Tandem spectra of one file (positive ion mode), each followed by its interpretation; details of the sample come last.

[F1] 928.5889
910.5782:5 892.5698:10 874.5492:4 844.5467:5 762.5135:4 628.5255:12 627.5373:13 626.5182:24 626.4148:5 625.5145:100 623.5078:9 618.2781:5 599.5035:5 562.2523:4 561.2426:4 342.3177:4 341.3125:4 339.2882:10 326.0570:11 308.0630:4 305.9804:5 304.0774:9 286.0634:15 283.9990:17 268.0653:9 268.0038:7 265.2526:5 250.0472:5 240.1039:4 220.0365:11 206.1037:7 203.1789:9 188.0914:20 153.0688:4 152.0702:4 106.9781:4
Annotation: Likely formula C49H86NO13P ([M+H]+, ion C49H87NO13P+). Class: Glycerophospholipids. Observed at 574 s.
Peak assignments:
  910.5782 = C49H85NO12P+ (H2O lost)
  892.5698 = C49H83NO11P+ (2 H2O lost)
  844.5467 = C48H79NO9P+ (CH8O4 lost)
  626.4148 = C34H61NO7P+
  623.5078 = C34H71O9+
  599.5035 = C39H67O4+
  339.2882 = C21H39O3+
  326.0570 = C17H13NO4P+
  304.0774 = C8H19NO9P+
  283.9990 = C3H11NO12P+
  268.0653 = C8H14NO9+
  265.2526 = C18H33O+
  250.0472 = C8H13NO6P+
  220.0365 = C7H11NO5P+
  203.1789 = C15H23+
  188.0914 = C8H14NO4+
  153.0688 = C12H9+

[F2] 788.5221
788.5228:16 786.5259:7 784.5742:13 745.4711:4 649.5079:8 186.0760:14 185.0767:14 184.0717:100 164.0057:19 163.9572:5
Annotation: Tentative composition C43H76NNaO8P+. Another ion of the same compound would help confirm this. Observed at 581 s.
Peak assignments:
  788.5228 = C43H76NNaO8P+ (precursor)
  184.0717 = C10H11NNaO+

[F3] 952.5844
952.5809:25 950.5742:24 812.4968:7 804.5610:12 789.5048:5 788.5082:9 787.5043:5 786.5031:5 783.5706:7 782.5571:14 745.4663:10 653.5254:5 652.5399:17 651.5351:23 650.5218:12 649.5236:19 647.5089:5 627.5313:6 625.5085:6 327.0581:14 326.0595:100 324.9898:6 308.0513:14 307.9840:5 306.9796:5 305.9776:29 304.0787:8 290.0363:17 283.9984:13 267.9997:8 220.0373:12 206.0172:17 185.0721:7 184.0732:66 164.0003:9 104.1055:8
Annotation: Tentative composition C49H88NNaO13P+. Another ion of the same compound would help confirm this. Observed at 585 s.
Peak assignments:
  786.5031 = C43H74NNaO8P+ (C6H14O5 lost)
  650.5218 = C37H74NNaO4P+
  649.5236 = C36H73O9+
  327.0581 = C12H17NaO7P+

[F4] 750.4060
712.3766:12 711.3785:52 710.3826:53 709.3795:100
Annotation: Formula candidates: C39H60NO13+ 0.18. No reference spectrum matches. Observed at 635 s.

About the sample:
Sample origin: Mus musculus
MS platform: maXis
Study design: Mouse liver extracts from antibiotic-treated mice that were gavaged with bile acids (glycocholic, taurocholic and amino acid-conjugated cholic acids). The study looks at bile acid conjugates in the liver.
Sample: treatment: antibiotics and bile acid gavage; material: liver
Data set: Antibiotic Mice Liver data
MassIVE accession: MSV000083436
